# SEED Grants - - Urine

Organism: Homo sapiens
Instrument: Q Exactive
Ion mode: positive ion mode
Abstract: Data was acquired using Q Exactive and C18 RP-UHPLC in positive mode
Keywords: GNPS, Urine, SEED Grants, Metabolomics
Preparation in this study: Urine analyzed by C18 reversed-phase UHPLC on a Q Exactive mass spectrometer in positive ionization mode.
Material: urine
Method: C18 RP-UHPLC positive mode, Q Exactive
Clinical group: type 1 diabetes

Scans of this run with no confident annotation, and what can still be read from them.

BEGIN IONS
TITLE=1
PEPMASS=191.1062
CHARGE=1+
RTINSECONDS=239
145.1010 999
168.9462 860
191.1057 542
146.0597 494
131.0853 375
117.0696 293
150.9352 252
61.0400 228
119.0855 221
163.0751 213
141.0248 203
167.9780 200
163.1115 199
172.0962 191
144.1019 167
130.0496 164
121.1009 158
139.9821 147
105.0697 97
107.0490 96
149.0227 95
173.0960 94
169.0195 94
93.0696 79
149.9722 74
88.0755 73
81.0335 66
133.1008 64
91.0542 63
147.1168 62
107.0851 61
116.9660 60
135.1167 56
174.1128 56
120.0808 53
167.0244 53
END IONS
Composition C12H15O2+; not identified further.

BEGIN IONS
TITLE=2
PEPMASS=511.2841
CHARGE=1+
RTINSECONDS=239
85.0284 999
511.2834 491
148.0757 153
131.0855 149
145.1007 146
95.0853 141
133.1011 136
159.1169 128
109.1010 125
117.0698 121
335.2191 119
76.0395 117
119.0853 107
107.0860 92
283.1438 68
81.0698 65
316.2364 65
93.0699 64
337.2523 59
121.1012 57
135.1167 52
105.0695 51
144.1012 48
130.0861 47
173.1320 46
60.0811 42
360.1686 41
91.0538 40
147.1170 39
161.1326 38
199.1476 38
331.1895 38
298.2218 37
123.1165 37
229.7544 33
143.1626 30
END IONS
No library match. Candidate ion formulas, none certain: C26H43N2O6S+ (95% of fragment height). Low-mass fragments fit 159.1169 C12H15+, 145.1007 C11H13+, 135.1167 C10H15+, 133.1011 C10H13+, 131.0855 C10H11+, 121.1012 C9H13+, 119.0853 C9H11+, 117.0698 C9H9+, 109.1010 C8H13+, 107.0860 C8H11+, 105.0695 C8H9+, 95.0853 C7H11+, 93.0699 C7H9+, 85.0284 C4H5O2+, 81.0698 C6H9+, 76.0395 C2H6NO2+.

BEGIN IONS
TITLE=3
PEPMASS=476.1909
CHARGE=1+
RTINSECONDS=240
215.0701 999 C13H11O3+
300.1585 974 C18H22NO3+
112.0756 938 C6H10NO+
169.0648 316 C12H9O+
86.0965 248 C5H12N+
187.0753 210 C12H11O2+
69.0701 157 C5H9+
197.0597 145 C13H9O2+
84.0808 122 C5H10N+
173.0598 119 C11H9O2+
164.1069 101 C10H14NO+
301.1611 74
162.1124 70 C7H16NO3+
85.0284 67 C4H5O2+
141.0697 59 C11H9+
149.0594 54 C9H9O2+
476.1906 50 C24H30NO9+ (precursor)
216.0738 46
95.0851 43 C7H11+
141.0181 43 C6H5O4+
223.1681 38
61.0400 32
131.0489 29
152.1071 28
81.0698 28
247.1693 25
147.1165 23
133.1008 21
107.0854 21
109.1012 20
113.0788 20
113.0232 19
161.1326 12
159.1165 12
131.0338 12
187.1480 11
END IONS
Likely formula C24H29NO9 ([M+H]+, ion C24H30NO9+). (p = 0.85)

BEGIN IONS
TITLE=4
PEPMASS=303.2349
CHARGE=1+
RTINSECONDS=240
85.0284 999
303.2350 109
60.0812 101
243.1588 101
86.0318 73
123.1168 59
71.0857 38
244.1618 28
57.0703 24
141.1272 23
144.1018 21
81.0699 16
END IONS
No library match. No confident formula. Low-mass fragments fit 85.0284 C4H5O2+, 60.0812 C3H10N+.

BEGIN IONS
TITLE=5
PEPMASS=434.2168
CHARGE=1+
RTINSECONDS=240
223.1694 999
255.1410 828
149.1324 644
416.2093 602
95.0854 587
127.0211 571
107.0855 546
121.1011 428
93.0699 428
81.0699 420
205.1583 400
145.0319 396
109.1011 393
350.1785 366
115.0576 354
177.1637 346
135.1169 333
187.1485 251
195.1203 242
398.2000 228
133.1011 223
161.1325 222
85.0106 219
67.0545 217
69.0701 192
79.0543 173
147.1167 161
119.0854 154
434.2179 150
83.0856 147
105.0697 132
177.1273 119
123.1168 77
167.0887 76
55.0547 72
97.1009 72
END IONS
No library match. No confident formula. Low-mass fragments fit 161.1325 C12H17+, 149.1324 C11H17+, 147.1167 C11H15+, 135.1169 C10H15+, 133.1011 C10H13+, 123.1168 C9H15+, 121.1011 C9H13+, 119.0854 C9H11+, 109.1011 C8H13+, 107.0855 C8H11+, 105.0697 C8H9+, 97.1009 C7H13+, 95.0854 C7H11+, 93.0699 C7H9+, 83.0856 C6H11+, 81.0699 C6H9+, 79.0543 C6H7+, 69.0701 C5H9+, 67.0545 C5H7+, 55.0547 C4H7+.

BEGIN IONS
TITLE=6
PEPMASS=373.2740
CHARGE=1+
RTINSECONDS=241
271.0849 999
85.0286 595 C4H5O2+
81.0700 555 C6H9+
355.2631 550 C24H35O2+ (H2O lost)
289.0945 525
95.0854 410 C7H11+
137.1326 300 C10H17+
337.2525 279 C24H33O+ (2 H2O lost)
179.1434 276 C12H19O+
107.0857 258 C8H11+
135.1171 258 C10H15+
133.1013 249 C10H13+
119.0856 247 C9H11+
121.1015 234 C9H13+
147.1162 229 C11H15+
93.0697 228 C7H9+
159.1174 145 C12H15+
123.1166 145 C9H15+
161.1326 143 C12H17+
105.0700 139 C8H9+
67.0546 134 C5H7+
69.0701 123 C5H9+
313.1074 119
109.1012 116 C8H13+
229.1583 112 C16H21O+
247.1691 111 C16H23O2+
373.2754 107 C24H37O3+ (precursor)
173.1320 105 C13H17+
130.0502 97
91.0541 97 C7H7+
101.0596 93 C5H9O2+
191.1066 91 C12H15O2+
151.0762 84 C9H11O2+
253.0757 84
175.1490 82 C13H19+
157.1022 82
END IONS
Best ion formula, uncertain: C24H37O3+. (p = 0.82)

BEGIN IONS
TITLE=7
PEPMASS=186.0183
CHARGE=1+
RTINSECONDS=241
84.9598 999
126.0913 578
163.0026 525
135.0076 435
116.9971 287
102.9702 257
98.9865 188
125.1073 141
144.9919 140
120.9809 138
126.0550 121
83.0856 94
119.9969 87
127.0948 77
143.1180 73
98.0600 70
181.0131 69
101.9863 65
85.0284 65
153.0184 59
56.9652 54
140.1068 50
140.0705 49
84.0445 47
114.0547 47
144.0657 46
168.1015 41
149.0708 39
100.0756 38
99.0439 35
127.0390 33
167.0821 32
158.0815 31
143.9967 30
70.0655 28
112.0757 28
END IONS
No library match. No confident formula.

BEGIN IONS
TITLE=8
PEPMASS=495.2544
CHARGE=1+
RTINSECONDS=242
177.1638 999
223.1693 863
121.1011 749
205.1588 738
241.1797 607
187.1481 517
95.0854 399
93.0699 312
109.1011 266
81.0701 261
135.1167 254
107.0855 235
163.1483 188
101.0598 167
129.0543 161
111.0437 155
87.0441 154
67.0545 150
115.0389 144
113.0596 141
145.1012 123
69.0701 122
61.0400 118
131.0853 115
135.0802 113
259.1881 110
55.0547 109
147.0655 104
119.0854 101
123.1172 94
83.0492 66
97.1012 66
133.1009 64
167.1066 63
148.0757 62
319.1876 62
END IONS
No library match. Candidate ion formulas, none certain: C21H39N2O11+ (100% of fragment height). If C21H39N2O11+: fragments: 319.1876 C14H27N2O6+, 241.1797 C14H25O3+, 223.1693 C14H23O2+, 205.1588 C14H21O+, 187.1481 C14H19+, 177.1638 C13H21+, 167.1066 C10H15O2+, 163.1483 C12H19+, 148.0757 C9H10NO+, 147.0655 C6H11O4+, 145.1012 C11H13+, 135.1167 C10H15+, 135.0802 C9H11O+, 133.1009 C10H13+, 131.0853 C10H11+, 129.0543 C6H9O3+, 123.1172 C9H15+, 121.1011 C9H13+, 119.0854 C9H11+, 115.0389 C5H7O3+, 113.0596 C6H9O2+, 111.0437 C6H7O2+, 109.1011 C8H13+, 107.0855 C8H11+, 101.0598 C5H9O2+, 97.1012 C7H13+, 95.0854 C7H11+, 93.0699 C7H9+, 87.0441 C4H7O2+, 83.0492 C5H7O+, 81.0701 C6H9+, 69.0701 C5H9+, 67.0545 C5H7+, 55.0547 C4H7+.

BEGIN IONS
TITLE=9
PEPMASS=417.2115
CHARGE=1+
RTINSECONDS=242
177.1637 999 C13H21+
121.1011 875 C9H13+
205.1585 692 C14H21O+
223.1693 562 C14H23O2+
187.1480 532 C14H19+
81.0700 420 C6H9+
93.0698 416 C7H9+
95.0856 390 C7H11+
109.1009 370 C8H13+
135.1163 357 C10H15+
107.0855 339 C8H11+
67.0546 326 C5H7+
111.0440 276 C6H7O2+
101.0596 265 C5H9O2+
119.0858 264 C9H11+
55.0547 160 C4H7+
79.0543 158 C6H7+
145.1013 146 C11H13+
133.1009 139 C10H13+
241.1806 136 C14H25O3+
149.0963 128 C10H13O+
85.0285 125 C4H5O2+
131.0856 115 C10H11+
83.0492 114 C5H7O+
135.0801 113 C9H11O+
83.0856 105 C6H11+
381.1920 100 C20H29O7+ (2 H2O lost)
105.0698 100 C8H9+
123.1175 95 C9H15+
147.1164 94 C11H15+
161.1319 88 C12H17+
129.0544 83 C6H9O3+
149.1327 83 C11H17+
296.1238 81
139.0750 81 C8H11O2+
109.0643 78 C7H9O+
END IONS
Best ion formula, uncertain: C20H33O9+. (p = 0.63)

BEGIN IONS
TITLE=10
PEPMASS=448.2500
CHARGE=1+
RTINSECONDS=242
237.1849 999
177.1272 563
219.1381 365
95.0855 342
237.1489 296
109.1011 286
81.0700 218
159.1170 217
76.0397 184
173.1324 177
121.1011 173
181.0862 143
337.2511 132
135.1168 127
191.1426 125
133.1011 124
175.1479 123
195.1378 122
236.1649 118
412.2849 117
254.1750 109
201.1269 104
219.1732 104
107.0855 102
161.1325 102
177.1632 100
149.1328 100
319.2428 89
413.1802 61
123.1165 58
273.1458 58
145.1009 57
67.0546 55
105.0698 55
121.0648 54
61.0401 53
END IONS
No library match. Candidate ion formulas, none certain: C25H38NO4S+ (96% of fragment height). Low-mass fragments fit 173.1324 C13H17+, 161.1325 C12H17+, 159.1170 C12H15+, 149.1328 C11H17+, 145.1009 C11H13+, 135.1168 C10H15+, 133.1011 C10H13+, 123.1165 C9H15+, 121.1011 C9H13+, 121.0648 C8H9O+, 109.1011 C8H13+, 107.0855 C8H11+, 105.0698 C8H9+, 95.0855 C7H11+, 81.0700 C6H9+, 76.0397 C2H6NO2+, 67.0546 C5H7+.

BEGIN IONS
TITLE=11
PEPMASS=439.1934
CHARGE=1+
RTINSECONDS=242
263.1621 999 C14H24NaO3+
149.0962 674 C10H13O+
185.1324 398 C14H17+
211.1117 382 C15H15O+
247.1329 334 C15H19O3+
245.1520 241 C14H22NaO2+
229.1220 237 C15H17O2+
145.1014 87 C11H13+
141.0184 73 C6H5O4+
133.1008 73 C10H13+
95.0852 69 C7H11+
81.0700 65 C6H9+
99.0440 57 C5H7O2+
439.1938 56 C20H32NaO9+ (precursor)
159.1176 54 C12H15+
85.0285 53 C4H5O2+
121.1011 52 C9H13+
57.0339 51 C3H5O+
183.1165 51 C14H15+
143.0850 50 C11H11+
91.0540 48 C7H7+
129.0692 47 C10H9+
137.0959 46 C9H13O+
147.1167 46 C11H15+
245.1745 46 C13H25O4+
97.1006 44 C7H13+
227.1443 44
109.1012 43 C8H13+
203.1426 43 C14H19O+
61.0402 42
241.7355 42
245.0152 40
64.0603 37
127.0758 37
67.0545 31
END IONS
Likely formula C20H32O9 ([M+Na]+, ion C20H32NaO9+). A better scan would help confirm this. (p = 0.91)

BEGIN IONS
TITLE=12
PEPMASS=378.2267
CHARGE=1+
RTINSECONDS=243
165.0910 999 C10H13O2+
162.0218 569
378.2292 547 C21H32NO5+ (precursor)
95.0854 263 C7H11+
303.1942 219 C19H27O3+ (C2H5NO2 lost)
85.0284 218 C4H5O2+
151.1117 196 C10H15O+
109.1011 189 C8H13+
131.0884 178
81.0699 175 C6H9+
137.0959 162 C9H13O+
164.0375 160
285.1841 157 C19H25O2+ (C2H7NO3 lost)
119.0853 157 C9H11+
205.1217 152 C13H17O2+
175.1118 149 C12H15O+
123.1166 145 C9H15+
135.0803 142 C9H11O+
156.0654 139 C7H10NO3+
360.2167 133 C21H30NO4+ (H2O lost)
187.1113 131 C13H15O+
130.0500 123 C5H8NO3+
122.0268 115
93.0698 74 C7H9+
159.1170 70 C12H15+
149.0958 68 C10H13O+
97.1010 68 C7H13+
100.0759 62 C5H10NO+
158.0808 62 C7H12NO3+
107.0854 60 C8H11+
145.1010 60 C11H13+
255.1740 57 C18H23O+
133.1012 55 C10H13+
147.1169 55 C11H15+
198.1115 55 C10H16NO3+
83.0855 53 C6H11+
END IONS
Likely formula C21H31NO5 ([M+H]+, ion C21H32NO5+). A better scan would help confirm this. (p = 0.77).
Candidates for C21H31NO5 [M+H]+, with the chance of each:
Cc1c(C)c2c(c(C)c1O)CCC(C)(CCCC(C)C(=O)NCC(=O)O)O2 (in silico), p=0.11
something else, p=0.89

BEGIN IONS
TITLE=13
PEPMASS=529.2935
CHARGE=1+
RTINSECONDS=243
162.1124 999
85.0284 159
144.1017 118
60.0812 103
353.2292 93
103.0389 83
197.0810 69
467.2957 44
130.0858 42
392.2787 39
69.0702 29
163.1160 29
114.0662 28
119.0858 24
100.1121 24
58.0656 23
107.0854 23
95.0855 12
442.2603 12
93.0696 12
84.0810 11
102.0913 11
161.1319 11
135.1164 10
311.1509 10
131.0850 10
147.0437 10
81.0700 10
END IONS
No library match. Candidate ion formulas, none certain: C26H45N2O7S+ (93% of fragment height). Low-mass fragments fit 162.1124 C7H16NO3+, 144.1017 C7H14NO2+, 103.0389 C4H7O3+, 85.0284 C4H5O2+, 60.0812 C3H10N+.

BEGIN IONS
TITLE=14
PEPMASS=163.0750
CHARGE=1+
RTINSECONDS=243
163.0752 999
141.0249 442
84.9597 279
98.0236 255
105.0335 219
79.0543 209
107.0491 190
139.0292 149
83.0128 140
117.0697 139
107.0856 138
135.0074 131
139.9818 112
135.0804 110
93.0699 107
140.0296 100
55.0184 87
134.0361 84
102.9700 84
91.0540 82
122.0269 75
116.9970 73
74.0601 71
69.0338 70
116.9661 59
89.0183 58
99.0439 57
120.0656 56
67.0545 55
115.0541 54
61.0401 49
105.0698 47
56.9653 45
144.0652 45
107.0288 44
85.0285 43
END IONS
Composition C10H11O2+; not identified further.

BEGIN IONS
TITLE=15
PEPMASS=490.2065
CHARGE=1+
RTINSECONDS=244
229.0858 999 C14H13O3+
112.0756 610 C6H10NO+
314.1741 367 C19H24NO3+
169.0647 357 C12H9O+
201.0908 157 C13H13O2+
197.0596 122 C13H9O2+
69.0701 121 C5H9+
86.0964 93 C5H12N+
141.0699 67 C11H9+
84.0807 67 C5H10N+
164.1071 58 C10H14NO+
230.0887 44
131.0491 37
163.0747 34
490.2066 31 C25H32NO9+ (precursor)
85.0283 26
109.1009 22
237.1841 21
95.0853 20
170.0687 19
214.0622 18
121.1011 11
123.1166 11
113.0790 11
END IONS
Likely formula C25H31NO9 ([M+H]+, ion C25H32NO9+). (p = 0.89).
Candidates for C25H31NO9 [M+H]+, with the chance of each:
COc1cc(C=CC=CC=CC(=O)N2CCCCC2)ccc1OC1OC(C(=O)O)C(O)C(O)C1O (in silico), p=0.15
something else, p=0.85

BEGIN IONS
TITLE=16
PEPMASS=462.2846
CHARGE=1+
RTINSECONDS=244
209.1324 999 C16H17+
333.2209 233 C24H29O+
351.2325 164 C24H31O2+
426.2637 113 C26H36NO4+ (2 H2O lost)
315.2097 90 C24H27+
201.0546 82 C12H9O3+
210.1360 75
119.0857 68 C9H11+
227.1429 65 C16H19O+
199.1482 64 C15H19+
76.0394 51 C2H6NO2+
408.2538 50 C26H34NO3+ (3 H2O lost)
95.0856 43 C7H11+
334.2246 38
171.1166 23
81.0700 22
114.0666 21
149.0598 21
93.0700 21
159.1163 19
269.1894 19
286.1436 19
105.0697 19
223.1487 18
107.0854 18
85.0285 18
133.0646 17
183.1178 17
145.1007 17
352.2335 16
207.1167 16
173.0959 16
215.1444 16
241.1593 15
275.1812 14
197.1323 14
END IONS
Likely formula C26H39NO6 ([M+H]+, ion C26H40NO6+). (p = 0.80).
Candidates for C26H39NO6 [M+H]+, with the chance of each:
CC(CCC(=O)NCC(=O)O)C1CCC2C3C(O)CC4=CC(=O)CCC4(C)C3CC(O)C12C (in silico), p=0.10
something else, p=0.90
